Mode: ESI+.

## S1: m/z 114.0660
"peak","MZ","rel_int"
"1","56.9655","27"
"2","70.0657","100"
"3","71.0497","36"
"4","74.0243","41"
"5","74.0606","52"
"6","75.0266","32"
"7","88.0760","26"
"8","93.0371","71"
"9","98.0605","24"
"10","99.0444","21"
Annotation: Likely formula C4H7N3O ([M+H]+, ion C4H8N3O+). Much of the strong signal is not assigned to this ion. tR 7.2 min.

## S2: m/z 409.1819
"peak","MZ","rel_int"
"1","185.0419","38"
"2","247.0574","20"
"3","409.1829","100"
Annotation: No confident match or formula. tR 7.3 min.

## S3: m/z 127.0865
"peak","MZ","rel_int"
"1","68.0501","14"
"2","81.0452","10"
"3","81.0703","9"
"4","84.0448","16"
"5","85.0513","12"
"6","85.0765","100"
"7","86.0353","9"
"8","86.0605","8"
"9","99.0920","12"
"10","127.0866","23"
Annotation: Likely formula C6H10N2O ([M+H]+, ion C6H11N2O+). tR 7.2 min.
Peak assignments: 127.0866 C6H11N2O+ (precursor); 99.0920 C5H11N2+ (loss of CO); 86.0605 C4H8NO+ (loss of C2H3N); 85.0765 C4H9N2+ (loss of C2H2O); 84.0448 C4H6NO+ (loss of C2H5N); 81.0452 C4H5N2+ (loss of C2H6O); 68.0501 C4H6N+ (loss of C2H5NO)

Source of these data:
Organism: Arabidopsis thaliana
MS platform: Q Exactive
Method: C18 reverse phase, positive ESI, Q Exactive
Time: 0 h after wounding
Extract: methanol-water (1:1)
Material: leaves
Setting: ambient light
Treatment: wounding
Genotype: wild type (Col)
Project: Athaliana WT mutant 0-6h positive mode
Repository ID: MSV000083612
